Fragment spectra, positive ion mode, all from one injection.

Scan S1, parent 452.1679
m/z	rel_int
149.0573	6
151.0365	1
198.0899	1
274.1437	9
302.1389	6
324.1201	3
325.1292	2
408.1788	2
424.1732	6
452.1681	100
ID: Ion C23H27NNaO7+, likely [M+Na]+ of C23H27NO7; structure open. Likely class: Azepanes. Confidence 0.89. Collision energy 27.5.
Peak assignments: m/z 149.0573 C7H10NaO2+; m/z 151.0365 C6H8NaO3+; m/z 198.0899 C11H13NNaO+; m/z 274.1437 C16H20NO3+; m/z 302.1389 C17H20NO4+; m/z 324.1201 C17H19NNaO4+; m/z 325.1292 C16H21O7+; m/z 408.1788 C22H27NNaO5+ (loss of CO2); m/z 424.1732 C22H27NNaO6+ (loss of CO); m/z 452.1681 C23H27NNaO7+ (precursor)
Candidates for C23H27NO7 [M+Na]+, with the chance of each: 0.15 COC1=C(C)C(=O)OC12C(=O)C(C)=C1C(=O)CCCN3C(C4CC(C)C(=O)O4)CCC132 (in silico); 0.85 none of these

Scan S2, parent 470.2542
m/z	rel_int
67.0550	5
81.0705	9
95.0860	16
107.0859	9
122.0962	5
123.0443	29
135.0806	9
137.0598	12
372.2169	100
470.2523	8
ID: Ion C27H36NO6+, likely [M+H]+ of C27H35NO6; structure open. Confidence 0.77. Collision energy 27.5.
Peak assignments: m/z 67.0550 C5H7+; m/z 81.0705 C6H9+; m/z 95.0860 C7H11+; m/z 107.0859 C8H11+; m/z 122.0962 C8H12N+; m/z 123.0443 C7H7O2+; m/z 135.0806 C9H11O+; m/z 137.0598 C8H9O2+; m/z 372.2169 C22H30NO4+ (loss of C5H6O2); m/z 470.2523 C27H36NO6+ (precursor)

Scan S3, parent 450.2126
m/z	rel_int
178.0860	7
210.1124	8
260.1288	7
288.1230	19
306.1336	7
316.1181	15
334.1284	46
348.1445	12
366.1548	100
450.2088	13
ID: Formula candidates: C23H32NO8+ (94% of fragment height). Assuming C23H32NO8+: assigned ions: 366.1548 C18H24NO7+, 348.1445 C18H22NO6+, 334.1284 C17H20NO6+, 316.1181 C17H18NO5+, 306.1336 C16H20NO5+, 288.1230 C16H18NO4+, 260.1288 C15H18NO3+, 210.1124 C11H16NO3+, 178.0860 C10H12NO2+. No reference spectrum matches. Collision energy 27.5.

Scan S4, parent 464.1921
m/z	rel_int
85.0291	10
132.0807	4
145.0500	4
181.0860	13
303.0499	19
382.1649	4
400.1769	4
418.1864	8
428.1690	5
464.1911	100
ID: Tentative composition C23H30NO9+. Confidence 0.71. Collision energy 27.5.
Peak assignments: m/z 85.0291 C4H5O2+; m/z 132.0807 C9H10N+; m/z 145.0500 C6H9O4+; m/z 181.0860 C10H13O3+; m/z 303.0499 C15H11O7+; m/z 382.1649 C22H24NO5+ (loss of CH6O4); m/z 400.1769 C22H26NO6+ (loss of CH2O2 + H2O); m/z 418.1864 C22H28NO7+ (loss of CH2O2); m/z 428.1690 C23H26NO7+ (loss of 2 H2O); m/z 464.1911 C23H30NO9+ (precursor)

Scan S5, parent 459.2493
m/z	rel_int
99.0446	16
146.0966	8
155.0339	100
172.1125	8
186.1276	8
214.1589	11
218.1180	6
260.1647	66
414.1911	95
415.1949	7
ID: Neutral losses: C2H7N to 414.1911. Formula candidates: C25H35N2O6+ (93% of fragment height). If right, neutral C25H34N2O6, [M+H]+. Assuming C25H35N2O6+: assigned ions: 414.1911 C23H28NO6+, 260.1647 C16H22NO2+, 218.1180 C13H16NO2+, 214.1589 C15H20N+, 186.1276 C13H16N+, 172.1125 C12H14N+, 155.0339 C7H7O4+, 146.0966 C10H12N+, 99.0446 C5H7O2+. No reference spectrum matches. Collision energy 27.5.

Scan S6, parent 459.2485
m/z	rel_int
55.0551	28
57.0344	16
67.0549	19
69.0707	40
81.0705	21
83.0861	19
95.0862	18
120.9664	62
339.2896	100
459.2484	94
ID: Ion formula C21H41NaO7P+; adduct and structure open. Likely class: Glycerophospholipids. Confidence 1.00. Collision energy 27.5.
Peak assignments: m/z 55.0551 C4H7+; m/z 57.0344 C3H5O+; m/z 67.0549 C5H7+; m/z 69.0707 C5H9+; m/z 81.0705 C6H9+; m/z 83.0861 C6H11+; m/z 95.0862 C7H11+; m/z 459.2484 C21H41NaO7P+ (precursor)

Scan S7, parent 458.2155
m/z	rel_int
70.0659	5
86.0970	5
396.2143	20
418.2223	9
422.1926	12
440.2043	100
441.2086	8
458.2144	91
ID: Tentative composition C23H33NNaO7+. Confidence 0.51. Collision energy 27.5.
Peak assignments: m/z 70.0659 C4H8N+; m/z 86.0970 C5H12N+; m/z 396.2143 C22H31NNaO4+ (loss of CH2O3); m/z 418.2223 C23H32NO6+ (loss of HNaO); m/z 440.2043 C23H31NNaO6+ (loss of H2O); m/z 458.2144 C23H33NNaO7+ (precursor)

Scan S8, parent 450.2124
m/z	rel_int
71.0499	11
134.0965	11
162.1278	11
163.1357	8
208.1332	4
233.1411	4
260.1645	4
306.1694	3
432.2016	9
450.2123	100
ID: Ion C23H32NO8+, likely [M+H]+ of C23H31NO8; structure open. Confidence 0.70. Collision energy 27.5.
Peak assignments: m/z 71.0499 C4H7O+; m/z 134.0965 C9H12N+; m/z 162.1278 C11H16N+; m/z 163.1357 C11H17N+•; m/z 208.1332 C12H18NO2+; m/z 233.1411 C14H19NO2+•; m/z 260.1645 C16H22NO2+; m/z 306.1694 C17H24NO4+; m/z 432.2016 C23H30NO7+ (loss of H2O); m/z 450.2123 C23H32NO8+ (precursor)

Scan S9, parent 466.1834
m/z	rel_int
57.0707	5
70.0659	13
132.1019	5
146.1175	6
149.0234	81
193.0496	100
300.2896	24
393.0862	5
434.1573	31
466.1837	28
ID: Tentative composition C24H29NNaO7+. Confidence 0.51. Collision energy 27.5.
Peak assignments: m/z 57.0707 C4H9+; m/z 70.0659 C4H8N+; m/z 132.1019 C6H14NO2+; m/z 146.1175 C7H16NO2+; m/z 149.0234 C8H5O3+; m/z 193.0496 C10H9O4+; m/z 434.1573 C23H25NNaO6+ (loss of CH4O); m/z 466.1837 C24H29NNaO7+ (precursor)

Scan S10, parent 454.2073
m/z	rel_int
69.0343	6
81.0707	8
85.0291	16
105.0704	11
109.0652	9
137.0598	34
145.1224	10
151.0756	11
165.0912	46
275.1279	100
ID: Tentative composition C22H32NO9+. The call may need more than this one scan. Confidence 0.72. Collision energy 27.5.
Peak assignments: m/z 69.0343 C4H5O+; m/z 81.0707 C6H9+; m/z 85.0291 C4H5O2+; m/z 105.0704 C8H9+; m/z 109.0652 C7H9O+; m/z 137.0598 C8H9O2+; m/z 145.1224 C8H17O2+; m/z 151.0756 C9H11O2+; m/z 165.0912 C10H13O2+; m/z 275.1279 C16H19O4+

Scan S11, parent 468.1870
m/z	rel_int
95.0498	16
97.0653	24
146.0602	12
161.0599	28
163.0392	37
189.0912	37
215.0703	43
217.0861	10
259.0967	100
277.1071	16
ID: Tentative composition C22H30NO10+. Confidence 0.83. Collision energy 27.5.
Peak assignments: m/z 95.0498 C6H7O+; m/z 97.0653 C6H9O+; m/z 161.0599 C10H9O2+; m/z 163.0392 C9H7O3+; m/z 189.0912 C12H13O2+; m/z 215.0703 C13H11O3+; m/z 217.0861 C13H13O3+; m/z 259.0967 C15H15O4+; m/z 277.1071 C15H17O5+

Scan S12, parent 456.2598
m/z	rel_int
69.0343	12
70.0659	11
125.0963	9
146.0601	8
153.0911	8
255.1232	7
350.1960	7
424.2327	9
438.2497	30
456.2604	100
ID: Tentative composition C23H38NO8+. Confidence 0.60. Collision energy 27.5.
Peak assignments: m/z 69.0343 C4H5O+; m/z 70.0659 C4H8N+; m/z 125.0963 C8H13O+; m/z 146.0601 C9H8NO+; m/z 153.0911 C9H13O2+; m/z 255.1232 C13H19O5+; m/z 350.1960 C19H28NO5+; m/z 424.2327 C22H34NO7+ (loss of CH4O); m/z 438.2497 C23H36NO7+ (loss of H2O); m/z 456.2604 C23H38NO8+ (precursor)

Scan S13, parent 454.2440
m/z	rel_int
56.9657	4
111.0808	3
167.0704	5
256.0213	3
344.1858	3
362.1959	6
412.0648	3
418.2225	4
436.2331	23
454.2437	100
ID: Tentative composition C23H36NO8+. Confidence 0.83. Collision energy 27.5.
Peak assignments: m/z 111.0808 C7H11O+; m/z 167.0704 C9H11O3+; m/z 256.0213 C10H8O8+•; m/z 344.1858 C20H26NO4+; m/z 362.1959 C20H28NO5+ (loss of C3H8O3); m/z 418.2225 C23H32NO6+ (loss of 2 H2O); m/z 436.2331 C23H34NO7+ (loss of H2O); m/z 454.2437 C23H36NO8+ (precursor)

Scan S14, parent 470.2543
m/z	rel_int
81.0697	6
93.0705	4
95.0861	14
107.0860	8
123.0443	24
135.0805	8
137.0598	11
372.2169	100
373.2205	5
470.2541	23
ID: Ion C27H36NO6+, likely [M+H]+ of C27H35NO6; structure open. Confidence 0.77. Collision energy 27.5.
Peak assignments: m/z 81.0697 C6H9+; m/z 93.0705 C7H9+; m/z 95.0861 C7H11+; m/z 107.0860 C8H11+; m/z 123.0443 C7H7O2+; m/z 135.0805 C9H11O+; m/z 137.0598 C8H9O2+; m/z 372.2169 C22H30NO4+ (loss of C5H6O2); m/z 470.2541 C27H36NO6+ (precursor)

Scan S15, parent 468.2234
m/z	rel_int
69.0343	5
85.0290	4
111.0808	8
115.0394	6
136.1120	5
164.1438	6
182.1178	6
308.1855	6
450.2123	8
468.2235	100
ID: Tentative composition C23H34NO9+. Confidence 0.65. Collision energy 27.5.
Peak assignments: m/z 69.0343 C4H5O+; m/z 85.0290 C4H5O2+; m/z 111.0808 C7H11O+; m/z 115.0394 C5H7O3+; m/z 136.1120 C9H14N+; m/z 164.1438 C11H18N+; m/z 182.1178 C10H16NO2+; m/z 308.1855 C17H26NO4+; m/z 450.2123 C23H32NO8+ (loss of H2O); m/z 468.2235 C23H34NO9+ (precursor)

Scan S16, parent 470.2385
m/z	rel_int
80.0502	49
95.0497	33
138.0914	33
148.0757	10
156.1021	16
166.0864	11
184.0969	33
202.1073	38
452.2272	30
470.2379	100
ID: Ion C23H36NO9+, likely [M+H]+ of C23H35NO9; structure open. Confidence 0.89. Collision energy 27.5.
Peak assignments: m/z 80.0502 C5H6N+; m/z 95.0497 C6H7O+; m/z 138.0914 C8H12NO+; m/z 148.0757 C9H10NO+; m/z 156.1021 C8H14NO2+; m/z 166.0864 C9H12NO2+; m/z 184.0969 C9H14NO3+; m/z 202.1073 C9H16NO4+; m/z 452.2272 C23H34NO8+ (loss of H2O); m/z 470.2379 C23H36NO9+ (precursor)

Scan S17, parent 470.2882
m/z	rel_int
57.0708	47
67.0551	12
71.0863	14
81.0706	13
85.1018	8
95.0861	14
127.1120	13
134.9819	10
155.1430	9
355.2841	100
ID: Ion formula C21H45NO8P+; adduct and structure open. Likely class: Glycerophospholipids. Confidence 1.00. Collision energy 27.5.
Peak assignments: m/z 57.0708 C4H9+; m/z 67.0551 C5H7+; m/z 71.0863 C5H11+; m/z 81.0706 C6H9+; m/z 85.1018 C6H13+; m/z 95.0861 C7H11+; m/z 127.1120 C8H15O+; m/z 155.1430 C10H19O+

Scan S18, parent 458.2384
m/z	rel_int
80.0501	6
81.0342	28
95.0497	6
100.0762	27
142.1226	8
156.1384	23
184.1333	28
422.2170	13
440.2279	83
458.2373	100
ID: Tentative composition C22H36NO9+. Confidence 0.79. Collision energy 27.5.
Peak assignments: m/z 80.0501 C5H6N+; m/z 81.0342 C5H5O+; m/z 95.0497 C6H7O+; m/z 100.0762 C5H10NO+; m/z 142.1226 C8H16NO+; m/z 156.1384 C9H18NO+; m/z 184.1333 C10H18NO2+; m/z 422.2170 C22H32NO7+ (loss of 2 H2O); m/z 440.2279 C22H34NO8+ (loss of H2O); m/z 458.2373 C22H36NO9+ (precursor)

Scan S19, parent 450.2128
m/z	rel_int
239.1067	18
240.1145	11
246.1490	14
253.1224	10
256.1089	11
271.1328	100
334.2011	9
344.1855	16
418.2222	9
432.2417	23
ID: Tentative composition C23H32NO8+. Confidence 0.60. Collision energy 27.5.
Peak assignments: m/z 239.1067 C16H15O2+; m/z 240.1145 C16H16O2+•; m/z 246.1490 C15H20NO2+; m/z 253.1224 C17H17O2+; m/z 256.1089 C16H16O3+•; m/z 271.1328 C17H19O3+; m/z 334.2011 C19H28NO4+; m/z 344.1855 C20H26NO4+

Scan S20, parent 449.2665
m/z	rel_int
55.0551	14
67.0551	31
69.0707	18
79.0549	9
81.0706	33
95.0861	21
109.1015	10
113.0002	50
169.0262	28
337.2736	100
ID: Ion C22H42O7P+, likely [M+H]+ of C22H41O7P; structure open. Confidence 0.87. Collision energy 27.5.
Peak assignments: m/z 55.0551 C4H7+; m/z 67.0551 C5H7+; m/z 69.0707 C5H9+; m/z 79.0549 C6H7+; m/z 81.0706 C6H9+; m/z 95.0861 C7H11+; m/z 109.1015 C8H13+; m/z 113.0002 CH6O4P+; m/z 169.0262 C4H10O5P+; m/z 337.2736 C21H37O3+
Candidates for C22H41O7P [M+H]+, with the chance of each: 0.50 CCCCCC=CCC=CCCCCCCCC(=O)OCC(O)COP(=O)(O)OC; 0.04 CCCCCC=CCC=CCCCCCCCC(=O)OC(CO)COP(=O)(O)OC (in silico); 0.46 none of these

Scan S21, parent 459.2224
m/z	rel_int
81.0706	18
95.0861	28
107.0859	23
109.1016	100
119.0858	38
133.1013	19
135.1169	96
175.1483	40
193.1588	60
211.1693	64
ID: Tentatively CC1=CC(=O)CC(C)(C)C1CCC(C)OC1OC(COC(=O)CC(=O)O)C(O)C(O)C1O or a related isomer (C22H34O10, [M+H]+). Likely class: Fatty Acyls. Confidence 0.68. Collision energy 27.5.
Peak assignments: m/z 81.0706 C6H9+; m/z 95.0861 C7H11+; m/z 107.0859 C8H11+; m/z 109.1016 C8H13+; m/z 119.0858 C9H11+; m/z 133.1013 C10H13+; m/z 135.1169 C10H15+; m/z 175.1483 C13H19+; m/z 193.1588 C13H21O+; m/z 211.1693 C13H23O2+
Candidates for C22H34O10 [M+H]+, with the chance of each: 0.68 CC1=CC(=O)CC(C)(C)C1CCC(C)OC1OC(COC(=O)CC(=O)O)C(O)C(O)C1O; 0.32 none of these

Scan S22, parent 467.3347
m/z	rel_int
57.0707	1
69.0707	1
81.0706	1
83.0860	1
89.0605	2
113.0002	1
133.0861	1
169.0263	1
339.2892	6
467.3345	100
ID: Fragments with one fitting formula: 133.0861 C6H13O3+, 83.0860 C6H11+. Often a marker: 133.0861 (polyethylene glycol unit); isomers are possible. No formula scored well. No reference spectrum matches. Collision energy 27.5.

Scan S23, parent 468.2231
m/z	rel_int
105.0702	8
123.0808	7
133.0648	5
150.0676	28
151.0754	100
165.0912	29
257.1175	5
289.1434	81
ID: Ion C23H34NO9+, likely [M+NH4]+ of C23H30O9; structure open. Confidence 0.77. Collision energy 27.5.
Peak assignments: m/z 105.0702 C8H9+; m/z 123.0808 C8H11O+; m/z 133.0648 C9H9O+; m/z 150.0676 C9H10O2+•; m/z 151.0754 C9H11O2+; m/z 165.0912 C10H13O2+; m/z 257.1175 C16H17O3+; m/z 289.1434 C17H21O4+

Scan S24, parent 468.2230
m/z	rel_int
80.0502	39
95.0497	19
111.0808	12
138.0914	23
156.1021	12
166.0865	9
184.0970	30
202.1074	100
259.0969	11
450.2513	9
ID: Fragments with one fitting formula: 166.0865 C9H12NO2+, 156.1021 C8H14NO2+, 138.0914 C8H12NO+, 111.0808 C7H11O+, 95.0497 C6H7O+. No formula scored well. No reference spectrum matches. Collision energy 27.5.

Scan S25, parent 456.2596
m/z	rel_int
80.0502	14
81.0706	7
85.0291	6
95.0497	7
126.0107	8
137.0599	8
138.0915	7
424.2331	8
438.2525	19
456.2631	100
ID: Neutral losses: CH4O to 424.2331. Fragments with one fitting formula: 138.0915 C8H12NO+, 137.0599 C8H9O2+, 95.0497 C6H7O+. No formula scored well. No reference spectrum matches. Collision energy 27.5.

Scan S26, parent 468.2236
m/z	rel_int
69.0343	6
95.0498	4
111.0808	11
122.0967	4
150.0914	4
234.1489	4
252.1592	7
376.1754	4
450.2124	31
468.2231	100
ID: Ion C23H34NO9+, likely [M+H]+ of C23H33NO9; structure open. Confidence 0.77. Collision energy 27.5.
Peak assignments: m/z 69.0343 C4H5O+; m/z 95.0498 C6H7O+; m/z 111.0808 C7H11O+; m/z 122.0967 C8H12N+; m/z 150.0914 C9H12NO+; m/z 234.1489 C14H20NO2+; m/z 252.1592 C14H22NO3+; m/z 376.1754 C20H26NO6+ (loss of C3H8O3); m/z 450.2124 C23H32NO8+ (loss of H2O); m/z 468.2231 C23H34NO9+ (precursor)

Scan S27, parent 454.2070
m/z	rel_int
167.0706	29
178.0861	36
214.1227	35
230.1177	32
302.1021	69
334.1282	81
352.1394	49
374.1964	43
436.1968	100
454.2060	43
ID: Tentative composition C22H32NO9+. Confidence 0.87. Collision energy 27.5.
Peak assignments: m/z 167.0706 C9H11O3+; m/z 178.0861 C10H12NO2+; m/z 214.1227 C14H16NO+; m/z 230.1177 C14H16NO2+; m/z 334.1282 C17H20NO6+; m/z 352.1394 C17H22NO7+; m/z 374.1964 C21H28NO5+ (loss of CH4O4); m/z 436.1968 C22H30NO8+ (loss of H2O); m/z 454.2060 C22H32NO9+ (precursor)

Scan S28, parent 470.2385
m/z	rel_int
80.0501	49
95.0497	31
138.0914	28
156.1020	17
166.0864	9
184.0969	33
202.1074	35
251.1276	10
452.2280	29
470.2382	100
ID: Ion C23H36NO9+, likely [M+H]+ of C23H35NO9; structure open. Confidence 0.89. Collision energy 27.5.
Peak assignments: m/z 80.0501 C5H6N+; m/z 95.0497 C6H7O+; m/z 138.0914 C8H12NO+; m/z 156.1020 C8H14NO2+; m/z 166.0864 C9H12NO2+; m/z 184.0969 C9H14NO3+; m/z 202.1074 C9H16NO4+; m/z 251.1276 C14H19O4+; m/z 452.2280 C23H34NO8+ (loss of H2O); m/z 470.2382 C23H36NO9+ (precursor)

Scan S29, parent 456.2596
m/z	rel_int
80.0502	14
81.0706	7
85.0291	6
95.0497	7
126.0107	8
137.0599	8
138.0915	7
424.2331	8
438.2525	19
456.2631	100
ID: Neutral losses: CH4O to 424.2331. Fragments with one fitting formula: 138.0915 C8H12NO+, 137.0599 C8H9O2+, 95.0497 C6H7O+. No formula scored well. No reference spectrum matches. Collision energy 27.5.

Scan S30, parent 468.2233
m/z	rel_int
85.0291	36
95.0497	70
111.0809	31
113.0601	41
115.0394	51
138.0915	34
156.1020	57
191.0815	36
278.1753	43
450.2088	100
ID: Fragments with one fitting formula: 156.1020 C8H14NO2+, 138.0915 C8H12NO+, 115.0394 C5H7O3+, 113.0601 C6H9O2+, 111.0809 C7H11O+, 95.0497 C6H7O+. No formula scored well. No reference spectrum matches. Collision energy 27.5.

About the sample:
Species named by the depositors: Stemona japonica
Acquired on: Q Exactive
Data set: Reference metabolome of Stemona japonica, several tissues, redundant spectra removed
